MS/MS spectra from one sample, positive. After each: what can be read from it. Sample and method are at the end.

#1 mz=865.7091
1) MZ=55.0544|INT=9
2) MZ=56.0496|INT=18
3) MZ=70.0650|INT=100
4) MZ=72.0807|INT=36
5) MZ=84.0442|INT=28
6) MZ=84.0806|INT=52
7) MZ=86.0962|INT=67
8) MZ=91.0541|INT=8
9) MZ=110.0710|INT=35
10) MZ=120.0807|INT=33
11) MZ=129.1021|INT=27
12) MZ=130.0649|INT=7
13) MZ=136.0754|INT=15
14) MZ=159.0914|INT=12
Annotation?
Fragments with one fitting formula: 159.0914 C10H11N2+, 130.0649 C9H8N+, 110.0710 C5H8N3+, 91.0541 C7H7+, 86.0962 C5H12N+, 84.0806 C5H10N+, 84.0442 C4H6NO+, 72.0807 C4H10N+, 70.0650 C4H8N+, 56.0496 C3H6N+, 55.0544 C4H7+. Commonly read as 110.0710 (histidine immonium), 86.0962 (leucine or isoleucine immonium), 84.0806 (lysine or pipecolate immonium), though other structures fit. Formula: undetermined. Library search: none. Eluted at 5.0 min.

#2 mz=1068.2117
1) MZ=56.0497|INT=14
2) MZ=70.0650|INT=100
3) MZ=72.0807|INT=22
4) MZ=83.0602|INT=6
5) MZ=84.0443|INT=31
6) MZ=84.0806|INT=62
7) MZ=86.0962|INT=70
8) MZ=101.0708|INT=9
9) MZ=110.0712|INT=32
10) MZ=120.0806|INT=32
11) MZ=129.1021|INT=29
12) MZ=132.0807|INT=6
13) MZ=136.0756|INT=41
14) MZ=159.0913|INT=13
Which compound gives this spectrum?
Fragments with one fitting formula: 159.0913 C10H11N2+, 132.0807 C9H10N+, 110.0712 C5H8N3+, 101.0708 C4H9N2O+, 86.0962 C5H12N+, 84.0806 C5H10N+, 84.0443 C4H6NO+, 83.0602 C4H7N2+, 72.0807 C4H10N+, 70.0650 C4H8N+, 56.0497 C3H6N+. Commonly read as 110.0712 (histidine immonium), 86.0962 (leucine or isoleucine immonium), 84.0806 (lysine or pipecolate immonium), though other structures fit. Formula: undetermined. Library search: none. Eluted at 5.0 min.

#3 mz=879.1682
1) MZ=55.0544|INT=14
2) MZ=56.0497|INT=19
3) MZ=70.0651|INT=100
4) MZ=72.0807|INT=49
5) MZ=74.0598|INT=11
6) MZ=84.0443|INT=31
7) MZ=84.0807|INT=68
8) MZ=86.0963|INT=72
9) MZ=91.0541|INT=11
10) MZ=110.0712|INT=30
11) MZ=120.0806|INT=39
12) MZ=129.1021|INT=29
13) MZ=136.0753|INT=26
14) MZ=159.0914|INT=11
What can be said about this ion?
Fragments with one fitting formula: 159.0914 C10H11N2+, 110.0712 C5H8N3+, 91.0541 C7H7+, 86.0963 C5H12N+, 84.0807 C5H10N+, 84.0443 C4H6NO+, 74.0598 C3H8NO+, 72.0807 C4H10N+, 70.0651 C4H8N+, 56.0497 C3H6N+, 55.0544 C4H7+. Commonly read as 110.0712 (histidine immonium), 86.0963 (leucine or isoleucine immonium), 84.0807 (lysine or pipecolate immonium), though other structures fit. Formula: undetermined. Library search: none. Eluted at 5.0 min.

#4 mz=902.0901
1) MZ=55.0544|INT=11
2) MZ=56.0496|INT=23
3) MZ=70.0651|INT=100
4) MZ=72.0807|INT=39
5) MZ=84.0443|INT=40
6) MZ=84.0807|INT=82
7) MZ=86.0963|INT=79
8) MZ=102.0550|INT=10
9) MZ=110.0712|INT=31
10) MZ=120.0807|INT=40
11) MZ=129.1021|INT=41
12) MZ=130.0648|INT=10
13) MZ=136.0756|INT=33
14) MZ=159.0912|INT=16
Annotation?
Fragments with one fitting formula: 159.0912 C10H11N2+, 130.0648 C9H8N+, 110.0712 C5H8N3+, 102.0550 C4H8NO2+, 86.0963 C5H12N+, 84.0807 C5H10N+, 84.0443 C4H6NO+, 72.0807 C4H10N+, 70.0651 C4H8N+, 56.0496 C3H6N+, 55.0544 C4H7+. Commonly read as 159.0912 (tryptophan immonium), 110.0712 (histidine immonium), 86.0963 (leucine or isoleucine immonium), though other structures fit. Formula: undetermined. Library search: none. Eluted at 5.1 min.

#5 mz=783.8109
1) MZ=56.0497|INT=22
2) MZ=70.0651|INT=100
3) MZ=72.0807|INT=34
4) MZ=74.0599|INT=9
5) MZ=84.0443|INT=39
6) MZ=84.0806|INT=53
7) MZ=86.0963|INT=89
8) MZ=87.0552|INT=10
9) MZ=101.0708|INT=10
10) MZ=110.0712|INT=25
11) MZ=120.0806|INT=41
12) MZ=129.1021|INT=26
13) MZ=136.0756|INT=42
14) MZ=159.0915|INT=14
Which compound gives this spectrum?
Fragments with one fitting formula: 159.0915 C10H11N2+, 110.0712 C5H8N3+, 101.0708 C4H9N2O+, 87.0552 C3H7N2O+, 86.0963 C5H12N+, 84.0806 C5H10N+, 84.0443 C4H6NO+, 74.0599 C3H8NO+, 72.0807 C4H10N+, 70.0651 C4H8N+, 56.0497 C3H6N+. Commonly read as 110.0712 (histidine immonium), 86.0963 (leucine or isoleucine immonium), 84.0806 (lysine or pipecolate immonium), though other structures fit. Formula: undetermined. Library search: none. Eluted at 5.1 min.

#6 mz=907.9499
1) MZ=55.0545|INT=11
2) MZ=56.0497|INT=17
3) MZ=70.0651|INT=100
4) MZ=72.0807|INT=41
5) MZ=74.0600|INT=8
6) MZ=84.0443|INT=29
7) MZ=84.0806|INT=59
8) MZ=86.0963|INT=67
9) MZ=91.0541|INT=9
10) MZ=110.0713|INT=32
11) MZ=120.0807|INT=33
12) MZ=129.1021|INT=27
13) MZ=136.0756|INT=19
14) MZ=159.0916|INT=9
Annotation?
Fragments with one fitting formula: 159.0916 C10H11N2+, 110.0713 C5H8N3+, 91.0541 C7H7+, 86.0963 C5H12N+, 84.0806 C5H10N+, 84.0443 C4H6NO+, 74.0600 C3H8NO+, 72.0807 C4H10N+, 70.0651 C4H8N+, 56.0497 C3H6N+, 55.0545 C4H7+. Commonly read as 110.0713 (histidine immonium), 86.0963 (leucine or isoleucine immonium), 84.0806 (lysine or pipecolate immonium), though other structures fit. Formula: undetermined. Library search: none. Eluted at 5.1 min.

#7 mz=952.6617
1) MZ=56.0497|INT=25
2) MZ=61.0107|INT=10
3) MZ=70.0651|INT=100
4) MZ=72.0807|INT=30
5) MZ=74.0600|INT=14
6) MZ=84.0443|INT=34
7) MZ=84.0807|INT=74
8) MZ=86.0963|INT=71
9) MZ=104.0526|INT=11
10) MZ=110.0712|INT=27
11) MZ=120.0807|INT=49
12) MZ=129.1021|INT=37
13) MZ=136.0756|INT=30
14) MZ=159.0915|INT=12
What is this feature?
Fragments with one fitting formula: 159.0915 C10H11N2+, 110.0712 C5H8N3+, 86.0963 C5H12N+, 84.0807 C5H10N+, 84.0443 C4H6NO+, 74.0600 C3H8NO+, 72.0807 C4H10N+, 70.0651 C4H8N+, 56.0497 C3H6N+. Commonly read as 110.0712 (histidine immonium), 86.0963 (leucine or isoleucine immonium), 84.0807 (lysine or pipecolate immonium), though other structures fit. Formula: undetermined. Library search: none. Eluted at 5.1 min.

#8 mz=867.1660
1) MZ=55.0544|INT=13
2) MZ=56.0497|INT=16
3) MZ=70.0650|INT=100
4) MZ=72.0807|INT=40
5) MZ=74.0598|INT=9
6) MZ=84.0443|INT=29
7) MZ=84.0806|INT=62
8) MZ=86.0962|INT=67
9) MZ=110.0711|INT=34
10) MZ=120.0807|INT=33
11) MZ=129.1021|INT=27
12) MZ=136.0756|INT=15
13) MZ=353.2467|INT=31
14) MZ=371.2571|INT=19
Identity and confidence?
Fragments with one fitting formula: 110.0711 C5H8N3+, 86.0962 C5H12N+, 84.0806 C5H10N+, 84.0443 C4H6NO+, 74.0598 C3H8NO+, 72.0807 C4H10N+, 70.0650 C4H8N+, 56.0497 C3H6N+, 55.0544 C4H7+. Commonly read as 110.0711 (histidine immonium), 86.0962 (leucine or isoleucine immonium), 84.0806 (lysine or pipecolate immonium), though other structures fit. Formula: undetermined. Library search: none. Eluted at 5.1 min.

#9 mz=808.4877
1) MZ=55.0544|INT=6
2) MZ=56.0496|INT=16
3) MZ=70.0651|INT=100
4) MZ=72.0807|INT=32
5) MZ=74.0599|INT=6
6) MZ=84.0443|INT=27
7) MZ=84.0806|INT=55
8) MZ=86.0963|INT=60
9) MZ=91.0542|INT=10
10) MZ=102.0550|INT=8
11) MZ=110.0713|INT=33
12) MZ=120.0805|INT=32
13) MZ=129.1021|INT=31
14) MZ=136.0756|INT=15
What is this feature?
Fragments with one fitting formula: 110.0713 C5H8N3+, 102.0550 C4H8NO2+, 91.0542 C7H7+, 86.0963 C5H12N+, 84.0806 C5H10N+, 84.0443 C4H6NO+, 74.0599 C3H8NO+, 72.0807 C4H10N+, 70.0651 C4H8N+, 56.0496 C3H6N+, 55.0544 C4H7+. Commonly read as 110.0713 (histidine immonium), 86.0963 (leucine or isoleucine immonium), 84.0806 (lysine or pipecolate immonium), though other structures fit. Formula: undetermined. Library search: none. Eluted at 5.2 min.

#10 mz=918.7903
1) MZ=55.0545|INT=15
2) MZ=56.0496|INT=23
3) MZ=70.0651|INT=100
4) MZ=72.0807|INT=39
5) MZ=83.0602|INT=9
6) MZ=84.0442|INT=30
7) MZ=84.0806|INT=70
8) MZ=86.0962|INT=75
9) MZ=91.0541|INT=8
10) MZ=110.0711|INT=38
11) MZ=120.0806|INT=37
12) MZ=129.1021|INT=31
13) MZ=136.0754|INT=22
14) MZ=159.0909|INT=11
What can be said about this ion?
Fragments with one fitting formula: 110.0711 C5H8N3+, 91.0541 C7H7+, 86.0962 C5H12N+, 84.0806 C5H10N+, 84.0442 C4H6NO+, 83.0602 C4H7N2+, 72.0807 C4H10N+, 70.0651 C4H8N+, 56.0496 C3H6N+, 55.0545 C4H7+. Commonly read as 110.0711 (histidine immonium), 86.0962 (leucine or isoleucine immonium), 84.0806 (lysine or pipecolate immonium), though other structures fit. Formula: undetermined. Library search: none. Eluted at 5.2 min.

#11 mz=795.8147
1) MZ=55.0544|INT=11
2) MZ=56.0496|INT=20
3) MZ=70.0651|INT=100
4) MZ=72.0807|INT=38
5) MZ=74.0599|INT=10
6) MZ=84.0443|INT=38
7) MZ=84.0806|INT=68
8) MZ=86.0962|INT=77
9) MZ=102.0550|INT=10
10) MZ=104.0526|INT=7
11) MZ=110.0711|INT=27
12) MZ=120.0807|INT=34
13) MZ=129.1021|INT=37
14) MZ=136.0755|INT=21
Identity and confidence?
Fragments with one fitting formula: 110.0711 C5H8N3+, 102.0550 C4H8NO2+, 86.0962 C5H12N+, 84.0806 C5H10N+, 84.0443 C4H6NO+, 74.0599 C3H8NO+, 72.0807 C4H10N+, 70.0651 C4H8N+, 56.0496 C3H6N+, 55.0544 C4H7+. Commonly read as 110.0711 (histidine immonium), 86.0962 (leucine or isoleucine immonium), 84.0806 (lysine or pipecolate immonium), though other structures fit. Formula: undetermined. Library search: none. Eluted at 5.2 min.

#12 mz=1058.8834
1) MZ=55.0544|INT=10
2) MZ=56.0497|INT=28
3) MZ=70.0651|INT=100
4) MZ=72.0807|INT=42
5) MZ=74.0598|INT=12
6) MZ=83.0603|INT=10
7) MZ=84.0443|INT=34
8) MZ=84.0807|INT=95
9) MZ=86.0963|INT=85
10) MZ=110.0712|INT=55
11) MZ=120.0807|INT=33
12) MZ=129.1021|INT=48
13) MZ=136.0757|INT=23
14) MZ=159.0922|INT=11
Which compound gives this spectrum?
Fragments with one fitting formula: 110.0712 C5H8N3+, 86.0963 C5H12N+, 84.0807 C5H10N+, 84.0443 C4H6NO+, 83.0603 C4H7N2+, 74.0598 C3H8NO+, 72.0807 C4H10N+, 70.0651 C4H8N+, 56.0497 C3H6N+, 55.0544 C4H7+. Commonly read as 110.0712 (histidine immonium), 86.0963 (leucine or isoleucine immonium), 84.0807 (lysine or pipecolate immonium), though other structures fit. Formula: undetermined. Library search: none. Eluted at 5.2 min.

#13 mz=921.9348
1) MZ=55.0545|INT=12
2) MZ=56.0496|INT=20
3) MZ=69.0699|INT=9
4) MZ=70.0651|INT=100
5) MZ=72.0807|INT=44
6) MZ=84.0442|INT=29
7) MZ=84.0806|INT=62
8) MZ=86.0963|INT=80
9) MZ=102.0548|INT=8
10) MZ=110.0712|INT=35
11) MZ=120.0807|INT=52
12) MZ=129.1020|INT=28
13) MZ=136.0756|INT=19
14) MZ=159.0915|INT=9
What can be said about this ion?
Fragments with one fitting formula: 159.0915 C10H11N2+, 110.0712 C5H8N3+, 102.0548 C4H8NO2+, 86.0963 C5H12N+, 84.0806 C5H10N+, 84.0442 C4H6NO+, 72.0807 C4H10N+, 70.0651 C4H8N+, 69.0699 C5H9+, 56.0496 C3H6N+, 55.0545 C4H7+. Commonly read as 110.0712 (histidine immonium), 86.0963 (leucine or isoleucine immonium), 84.0806 (lysine or pipecolate immonium), though other structures fit. Formula: undetermined. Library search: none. Eluted at 5.2 min.

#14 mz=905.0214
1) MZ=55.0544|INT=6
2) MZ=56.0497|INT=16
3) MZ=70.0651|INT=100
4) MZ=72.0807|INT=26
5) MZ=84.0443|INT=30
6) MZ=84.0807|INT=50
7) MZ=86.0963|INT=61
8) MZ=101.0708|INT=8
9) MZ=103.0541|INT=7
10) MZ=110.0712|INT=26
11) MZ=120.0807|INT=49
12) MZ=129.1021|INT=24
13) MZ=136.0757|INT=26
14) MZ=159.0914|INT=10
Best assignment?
Fragments with one fitting formula: 159.0914 C10H11N2+, 110.0712 C5H8N3+, 103.0541 C8H7+, 101.0708 C4H9N2O+, 86.0963 C5H12N+, 84.0807 C5H10N+, 84.0443 C4H6NO+, 72.0807 C4H10N+, 70.0651 C4H8N+, 56.0497 C3H6N+, 55.0544 C4H7+. Commonly read as 110.0712 (histidine immonium), 86.0963 (leucine or isoleucine immonium), 84.0807 (lysine or pipecolate immonium), though other structures fit. Formula: undetermined. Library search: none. Eluted at 5.2 min.

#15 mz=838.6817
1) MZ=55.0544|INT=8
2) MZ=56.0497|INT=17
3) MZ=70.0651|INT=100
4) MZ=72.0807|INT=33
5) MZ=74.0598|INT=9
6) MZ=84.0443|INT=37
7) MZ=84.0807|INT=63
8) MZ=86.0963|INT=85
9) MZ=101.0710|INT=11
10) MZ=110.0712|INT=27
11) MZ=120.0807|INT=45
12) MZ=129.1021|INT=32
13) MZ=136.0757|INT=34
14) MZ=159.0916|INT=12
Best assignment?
Fragments with one fitting formula: 159.0916 C10H11N2+, 110.0712 C5H8N3+, 101.0710 C4H9N2O+, 86.0963 C5H12N+, 84.0807 C5H10N+, 84.0443 C4H6NO+, 74.0598 C3H8NO+, 72.0807 C4H10N+, 70.0651 C4H8N+, 56.0497 C3H6N+, 55.0544 C4H7+. Commonly read as 110.0712 (histidine immonium), 86.0963 (leucine or isoleucine immonium), 84.0807 (lysine or pipecolate immonium), though other structures fit. Formula: undetermined. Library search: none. Eluted at 5.3 min.

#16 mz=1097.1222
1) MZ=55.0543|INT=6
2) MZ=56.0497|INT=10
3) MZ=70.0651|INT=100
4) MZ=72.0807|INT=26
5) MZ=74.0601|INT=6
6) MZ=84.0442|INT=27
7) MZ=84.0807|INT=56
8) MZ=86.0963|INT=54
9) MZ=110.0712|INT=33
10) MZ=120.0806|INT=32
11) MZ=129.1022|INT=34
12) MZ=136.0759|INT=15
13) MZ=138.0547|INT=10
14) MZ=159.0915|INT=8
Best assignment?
Fragments with one fitting formula: 159.0915 C10H11N2+, 138.0547 C7H8NO2+, 110.0712 C5H8N3+, 86.0963 C5H12N+, 84.0807 C5H10N+, 84.0442 C4H6NO+, 74.0601 C3H8NO+, 72.0807 C4H10N+, 70.0651 C4H8N+, 56.0497 C3H6N+, 55.0543 C4H7+. Commonly read as 110.0712 (histidine immonium), 86.0963 (leucine or isoleucine immonium), 84.0807 (lysine or pipecolate immonium), though other structures fit. Formula: undetermined. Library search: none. Eluted at 5.3 min.

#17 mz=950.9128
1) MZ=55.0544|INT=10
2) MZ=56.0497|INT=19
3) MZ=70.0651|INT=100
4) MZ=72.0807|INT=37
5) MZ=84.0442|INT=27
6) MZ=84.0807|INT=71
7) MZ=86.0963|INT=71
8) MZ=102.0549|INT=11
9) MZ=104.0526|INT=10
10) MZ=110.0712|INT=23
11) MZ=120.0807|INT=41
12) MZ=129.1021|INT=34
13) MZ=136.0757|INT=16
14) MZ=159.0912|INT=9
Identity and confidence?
Fragments with one fitting formula: 159.0912 C10H11N2+, 110.0712 C5H8N3+, 102.0549 C4H8NO2+, 86.0963 C5H12N+, 84.0807 C5H10N+, 84.0442 C4H6NO+, 72.0807 C4H10N+, 70.0651 C4H8N+, 56.0497 C3H6N+, 55.0544 C4H7+. Commonly read as 110.0712 (histidine immonium), 86.0963 (leucine or isoleucine immonium), 84.0807 (lysine or pipecolate immonium), though other structures fit. Formula: undetermined. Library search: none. Eluted at 5.3 min.

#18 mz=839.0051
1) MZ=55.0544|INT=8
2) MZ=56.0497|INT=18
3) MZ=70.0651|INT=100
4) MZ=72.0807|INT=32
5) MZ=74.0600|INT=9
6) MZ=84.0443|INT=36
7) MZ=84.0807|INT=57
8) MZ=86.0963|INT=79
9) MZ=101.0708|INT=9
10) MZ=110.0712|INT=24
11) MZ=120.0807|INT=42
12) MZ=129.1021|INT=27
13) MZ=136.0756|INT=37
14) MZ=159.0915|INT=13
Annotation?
Fragments with one fitting formula: 159.0915 C10H11N2+, 110.0712 C5H8N3+, 101.0708 C4H9N2O+, 86.0963 C5H12N+, 84.0807 C5H10N+, 84.0443 C4H6NO+, 74.0600 C3H8NO+, 72.0807 C4H10N+, 70.0651 C4H8N+, 56.0497 C3H6N+, 55.0544 C4H7+. Commonly read as 110.0712 (histidine immonium), 86.0963 (leucine or isoleucine immonium), 84.0807 (lysine or pipecolate immonium), though other structures fit. Formula: undetermined. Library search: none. Eluted at 5.3 min.

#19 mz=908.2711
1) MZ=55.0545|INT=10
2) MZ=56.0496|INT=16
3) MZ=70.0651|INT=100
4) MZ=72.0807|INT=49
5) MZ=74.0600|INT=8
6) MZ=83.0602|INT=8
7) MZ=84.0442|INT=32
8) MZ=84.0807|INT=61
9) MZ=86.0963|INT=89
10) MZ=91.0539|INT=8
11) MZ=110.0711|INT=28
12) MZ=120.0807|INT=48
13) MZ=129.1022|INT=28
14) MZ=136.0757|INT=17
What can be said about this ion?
Fragments with one fitting formula: 110.0711 C5H8N3+, 91.0539 C7H7+, 86.0963 C5H12N+, 84.0807 C5H10N+, 84.0442 C4H6NO+, 83.0602 C4H7N2+, 74.0600 C3H8NO+, 72.0807 C4H10N+, 70.0651 C4H8N+, 56.0496 C3H6N+, 55.0545 C4H7+. Commonly read as 110.0711 (histidine immonium), 86.0963 (leucine or isoleucine immonium), 84.0807 (lysine or pipecolate immonium), though other structures fit. Formula: undetermined. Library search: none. Eluted at 5.3 min.

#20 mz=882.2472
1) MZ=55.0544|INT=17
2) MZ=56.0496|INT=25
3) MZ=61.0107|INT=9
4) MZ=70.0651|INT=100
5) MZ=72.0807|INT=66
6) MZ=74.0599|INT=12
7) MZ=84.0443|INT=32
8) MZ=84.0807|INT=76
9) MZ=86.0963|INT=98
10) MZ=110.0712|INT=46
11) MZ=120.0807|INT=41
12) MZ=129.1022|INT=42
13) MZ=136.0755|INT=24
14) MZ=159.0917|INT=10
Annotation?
Fragments with one fitting formula: 159.0917 C10H11N2+, 110.0712 C5H8N3+, 86.0963 C5H12N+, 84.0807 C5H10N+, 84.0443 C4H6NO+, 74.0599 C3H8NO+, 72.0807 C4H10N+, 70.0651 C4H8N+, 56.0496 C3H6N+, 55.0544 C4H7+. Commonly read as 110.0712 (histidine immonium), 86.0963 (leucine or isoleucine immonium), 84.0807 (lysine or pipecolate immonium), though other structures fit. Formula: undetermined. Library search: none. Eluted at 5.3 min.

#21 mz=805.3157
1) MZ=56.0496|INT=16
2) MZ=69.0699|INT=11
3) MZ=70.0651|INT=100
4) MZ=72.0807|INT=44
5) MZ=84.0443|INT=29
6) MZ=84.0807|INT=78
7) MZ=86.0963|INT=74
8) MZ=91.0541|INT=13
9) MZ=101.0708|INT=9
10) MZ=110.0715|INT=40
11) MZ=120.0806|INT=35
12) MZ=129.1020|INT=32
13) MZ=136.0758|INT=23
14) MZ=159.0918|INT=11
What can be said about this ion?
Fragments with one fitting formula: 159.0918 C10H11N2+, 110.0715 C5H8N3+, 101.0708 C4H9N2O+, 91.0541 C7H7+, 86.0963 C5H12N+, 84.0807 C5H10N+, 84.0443 C4H6NO+, 72.0807 C4H10N+, 70.0651 C4H8N+, 69.0699 C5H9+, 56.0496 C3H6N+. Commonly read as 110.0715 (histidine immonium), 86.0963 (leucine or isoleucine immonium), 84.0807 (lysine or pipecolate immonium), though other structures fit. Formula: undetermined. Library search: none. Eluted at 5.3 min.

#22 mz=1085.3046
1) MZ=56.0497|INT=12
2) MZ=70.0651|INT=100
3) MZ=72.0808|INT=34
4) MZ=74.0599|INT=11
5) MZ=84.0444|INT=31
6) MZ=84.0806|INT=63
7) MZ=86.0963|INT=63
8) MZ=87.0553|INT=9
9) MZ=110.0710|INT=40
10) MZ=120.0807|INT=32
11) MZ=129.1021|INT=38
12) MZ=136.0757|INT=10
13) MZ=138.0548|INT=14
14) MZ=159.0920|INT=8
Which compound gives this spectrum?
Fragments with one fitting formula: 159.0920 C10H11N2+, 138.0548 C7H8NO2+, 110.0710 C5H8N3+, 87.0553 C3H7N2O+, 86.0963 C5H12N+, 84.0806 C5H10N+, 84.0444 C4H6NO+, 74.0599 C3H8NO+, 72.0808 C4H10N+, 70.0651 C4H8N+, 56.0497 C3H6N+. Commonly read as 110.0710 (histidine immonium), 86.0963 (leucine or isoleucine immonium), 84.0806 (lysine or pipecolate immonium), though other structures fit. Formula: undetermined. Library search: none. Eluted at 5.3 min.

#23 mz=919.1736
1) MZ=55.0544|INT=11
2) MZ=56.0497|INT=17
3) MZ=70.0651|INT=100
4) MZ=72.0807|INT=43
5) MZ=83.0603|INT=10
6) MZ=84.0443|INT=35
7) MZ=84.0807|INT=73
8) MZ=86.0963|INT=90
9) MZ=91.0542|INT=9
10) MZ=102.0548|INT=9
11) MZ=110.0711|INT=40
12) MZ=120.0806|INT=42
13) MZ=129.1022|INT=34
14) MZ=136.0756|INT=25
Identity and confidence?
Fragments with one fitting formula: 110.0711 C5H8N3+, 102.0548 C4H8NO2+, 91.0542 C7H7+, 86.0963 C5H12N+, 84.0807 C5H10N+, 84.0443 C4H6NO+, 83.0603 C4H7N2+, 72.0807 C4H10N+, 70.0651 C4H8N+, 56.0497 C3H6N+, 55.0544 C4H7+. Commonly read as 110.0711 (histidine immonium), 86.0963 (leucine or isoleucine immonium), 84.0807 (lysine or pipecolate immonium), though other structures fit. Formula: undetermined. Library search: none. Eluted at 5.3 min.

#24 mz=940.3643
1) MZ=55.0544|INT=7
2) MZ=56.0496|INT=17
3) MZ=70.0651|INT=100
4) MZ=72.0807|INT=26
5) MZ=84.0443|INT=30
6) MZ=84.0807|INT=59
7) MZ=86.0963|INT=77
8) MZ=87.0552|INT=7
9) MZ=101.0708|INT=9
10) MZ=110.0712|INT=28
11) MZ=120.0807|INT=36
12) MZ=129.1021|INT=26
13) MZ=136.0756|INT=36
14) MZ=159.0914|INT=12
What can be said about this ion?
Fragments with one fitting formula: 159.0914 C10H11N2+, 110.0712 C5H8N3+, 101.0708 C4H9N2O+, 87.0552 C3H7N2O+, 86.0963 C5H12N+, 84.0807 C5H10N+, 84.0443 C4H6NO+, 72.0807 C4H10N+, 70.0651 C4H8N+, 56.0496 C3H6N+, 55.0544 C4H7+. Commonly read as 110.0712 (histidine immonium), 86.0963 (leucine or isoleucine immonium), 84.0807 (lysine or pipecolate immonium), though other structures fit. Formula: undetermined. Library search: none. Eluted at 5.3 min.

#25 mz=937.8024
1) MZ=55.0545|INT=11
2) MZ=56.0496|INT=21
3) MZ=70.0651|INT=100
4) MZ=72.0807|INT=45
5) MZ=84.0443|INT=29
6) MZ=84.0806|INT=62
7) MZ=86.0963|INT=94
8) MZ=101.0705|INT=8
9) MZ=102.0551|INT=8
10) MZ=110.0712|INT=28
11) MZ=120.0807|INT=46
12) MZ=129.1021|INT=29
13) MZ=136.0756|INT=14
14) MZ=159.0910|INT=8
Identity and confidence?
Fragments with one fitting formula: 159.0910 C10H11N2+, 110.0712 C5H8N3+, 102.0551 C4H8NO2+, 101.0705 C4H9N2O+, 86.0963 C5H12N+, 84.0806 C5H10N+, 84.0443 C4H6NO+, 72.0807 C4H10N+, 70.0651 C4H8N+, 56.0496 C3H6N+, 55.0545 C4H7+. Commonly read as 110.0712 (histidine immonium), 86.0963 (leucine or isoleucine immonium), 84.0806 (lysine or pipecolate immonium), though other structures fit. Formula: undetermined. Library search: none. Eluted at 5.3 min.

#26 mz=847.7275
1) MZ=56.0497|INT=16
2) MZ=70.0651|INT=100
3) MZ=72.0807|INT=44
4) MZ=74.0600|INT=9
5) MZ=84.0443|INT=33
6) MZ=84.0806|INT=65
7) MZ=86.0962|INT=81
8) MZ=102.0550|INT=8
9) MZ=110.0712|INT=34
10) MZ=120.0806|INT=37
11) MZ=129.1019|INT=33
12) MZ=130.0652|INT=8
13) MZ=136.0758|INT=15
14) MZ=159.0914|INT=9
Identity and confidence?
Fragments with one fitting formula: 159.0914 C10H11N2+, 130.0652 C9H8N+, 110.0712 C5H8N3+, 102.0550 C4H8NO2+, 86.0962 C5H12N+, 84.0806 C5H10N+, 84.0443 C4H6NO+, 74.0600 C3H8NO+, 72.0807 C4H10N+, 70.0651 C4H8N+, 56.0497 C3H6N+. Commonly read as 110.0712 (histidine immonium), 86.0962 (leucine or isoleucine immonium), 84.0806 (lysine or pipecolate immonium), though other structures fit. Formula: undetermined. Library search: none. Eluted at 5.3 min.

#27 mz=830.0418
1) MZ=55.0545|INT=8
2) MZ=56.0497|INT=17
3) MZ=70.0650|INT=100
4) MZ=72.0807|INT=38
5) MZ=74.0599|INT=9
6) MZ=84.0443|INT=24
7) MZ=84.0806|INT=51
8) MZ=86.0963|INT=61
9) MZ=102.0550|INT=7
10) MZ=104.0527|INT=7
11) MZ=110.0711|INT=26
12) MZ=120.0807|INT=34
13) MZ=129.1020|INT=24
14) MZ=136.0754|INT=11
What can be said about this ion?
Fragments with one fitting formula: 110.0711 C5H8N3+, 102.0550 C4H8NO2+, 86.0963 C5H12N+, 84.0806 C5H10N+, 84.0443 C4H6NO+, 74.0599 C3H8NO+, 72.0807 C4H10N+, 70.0650 C4H8N+, 56.0497 C3H6N+, 55.0545 C4H7+. Commonly read as 110.0711 (histidine immonium), 86.0963 (leucine or isoleucine immonium), 84.0806 (lysine or pipecolate immonium), though other structures fit. Formula: undetermined. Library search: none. Eluted at 5.3 min.

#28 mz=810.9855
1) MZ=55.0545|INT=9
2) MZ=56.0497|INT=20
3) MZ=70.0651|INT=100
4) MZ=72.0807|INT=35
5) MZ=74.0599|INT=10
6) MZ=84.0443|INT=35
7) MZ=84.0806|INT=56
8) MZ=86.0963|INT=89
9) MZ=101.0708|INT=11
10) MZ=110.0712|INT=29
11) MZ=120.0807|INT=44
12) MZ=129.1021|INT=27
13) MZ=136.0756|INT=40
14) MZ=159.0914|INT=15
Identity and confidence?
Fragments with one fitting formula: 159.0914 C10H11N2+, 110.0712 C5H8N3+, 101.0708 C4H9N2O+, 86.0963 C5H12N+, 84.0806 C5H10N+, 84.0443 C4H6NO+, 74.0599 C3H8NO+, 72.0807 C4H10N+, 70.0651 C4H8N+, 56.0497 C3H6N+, 55.0545 C4H7+. Commonly read as 159.0914 (tryptophan immonium), 110.0712 (histidine immonium), 86.0963 (leucine or isoleucine immonium), though other structures fit. Formula: undetermined. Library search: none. Eluted at 5.3 min.

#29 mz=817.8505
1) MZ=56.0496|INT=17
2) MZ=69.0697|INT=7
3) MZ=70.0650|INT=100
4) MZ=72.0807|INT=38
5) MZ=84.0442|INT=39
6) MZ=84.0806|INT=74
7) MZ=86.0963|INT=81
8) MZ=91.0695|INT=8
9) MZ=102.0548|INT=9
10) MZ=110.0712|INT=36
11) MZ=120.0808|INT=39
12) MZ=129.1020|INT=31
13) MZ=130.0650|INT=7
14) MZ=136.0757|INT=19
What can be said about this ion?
Fragments with one fitting formula: 130.0650 C9H8N+, 110.0712 C5H8N3+, 102.0548 C4H8NO2+, 86.0963 C5H12N+, 84.0806 C5H10N+, 84.0442 C4H6NO+, 72.0807 C4H10N+, 70.0650 C4H8N+, 69.0697 C5H9+, 56.0496 C3H6N+. Commonly read as 110.0712 (histidine immonium), 86.0963 (leucine or isoleucine immonium), 84.0806 (lysine or pipecolate immonium), though other structures fit. Formula: undetermined. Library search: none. Eluted at 5.3 min.

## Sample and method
Source: Mus musculus
Acquired on: Q Exactive
Preparation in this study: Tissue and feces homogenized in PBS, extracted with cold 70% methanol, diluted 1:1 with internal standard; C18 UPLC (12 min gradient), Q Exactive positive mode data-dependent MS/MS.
Extract: 70% methanol
Material: liver
Data set: BAAT knockout mouse metabolome
MassIVE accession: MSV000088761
